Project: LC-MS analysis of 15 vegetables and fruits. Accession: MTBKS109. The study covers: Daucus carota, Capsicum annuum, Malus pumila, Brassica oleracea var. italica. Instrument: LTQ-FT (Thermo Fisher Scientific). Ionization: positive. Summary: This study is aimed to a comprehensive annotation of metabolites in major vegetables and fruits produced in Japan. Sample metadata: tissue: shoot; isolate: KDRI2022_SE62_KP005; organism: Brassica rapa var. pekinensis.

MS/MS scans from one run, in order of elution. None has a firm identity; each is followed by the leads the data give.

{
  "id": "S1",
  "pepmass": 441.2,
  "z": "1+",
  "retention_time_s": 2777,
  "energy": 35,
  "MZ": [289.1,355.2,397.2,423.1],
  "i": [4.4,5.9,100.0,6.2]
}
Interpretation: Ion formula probably C19H30NaO10+. This spectrum alone may not be enough to confirm it.

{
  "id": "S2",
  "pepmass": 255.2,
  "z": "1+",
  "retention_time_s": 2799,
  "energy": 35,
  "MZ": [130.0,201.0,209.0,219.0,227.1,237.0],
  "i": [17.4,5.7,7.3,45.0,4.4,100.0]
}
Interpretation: Ion formula probably C14H23O4+. This spectrum alone may not be enough to confirm it.

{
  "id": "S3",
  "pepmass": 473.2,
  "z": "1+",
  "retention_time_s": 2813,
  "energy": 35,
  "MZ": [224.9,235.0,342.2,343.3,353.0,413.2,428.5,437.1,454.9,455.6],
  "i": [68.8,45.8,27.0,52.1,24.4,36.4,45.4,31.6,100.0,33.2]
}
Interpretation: Ion formula probably C22H33O11+. This spectrum alone may not be enough to confirm it.

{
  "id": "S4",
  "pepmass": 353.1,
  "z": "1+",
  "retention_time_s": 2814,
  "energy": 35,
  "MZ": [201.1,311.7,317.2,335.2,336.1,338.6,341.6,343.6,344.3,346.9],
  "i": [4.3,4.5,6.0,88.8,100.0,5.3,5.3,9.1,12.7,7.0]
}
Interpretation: Ion formula probably C16H21N2O7+. This spectrum alone may not be enough to confirm it.

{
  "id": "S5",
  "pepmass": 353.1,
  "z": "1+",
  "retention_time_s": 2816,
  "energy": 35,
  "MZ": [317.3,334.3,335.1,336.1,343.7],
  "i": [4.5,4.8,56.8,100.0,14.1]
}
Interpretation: Ion formula probably C16H21N2O7+. This spectrum alone may not be enough to confirm it. Confidence 0.69.

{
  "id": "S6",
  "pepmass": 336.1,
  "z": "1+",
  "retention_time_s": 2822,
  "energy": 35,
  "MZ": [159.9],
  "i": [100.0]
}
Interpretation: Ion formula probably C16H18NO7+. This spectrum alone may not be enough to confirm it.

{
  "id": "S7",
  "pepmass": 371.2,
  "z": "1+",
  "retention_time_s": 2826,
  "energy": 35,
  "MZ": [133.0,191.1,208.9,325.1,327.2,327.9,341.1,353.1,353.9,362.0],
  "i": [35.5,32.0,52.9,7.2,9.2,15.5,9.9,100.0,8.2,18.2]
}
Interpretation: Ion formula probably C19H31O7+. This spectrum alone may not be enough to confirm it.

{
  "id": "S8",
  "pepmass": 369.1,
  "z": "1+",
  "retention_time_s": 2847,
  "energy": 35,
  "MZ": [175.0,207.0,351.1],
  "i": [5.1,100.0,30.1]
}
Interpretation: Ion formula probably C17H21O9+. This spectrum alone may not be enough to confirm it.
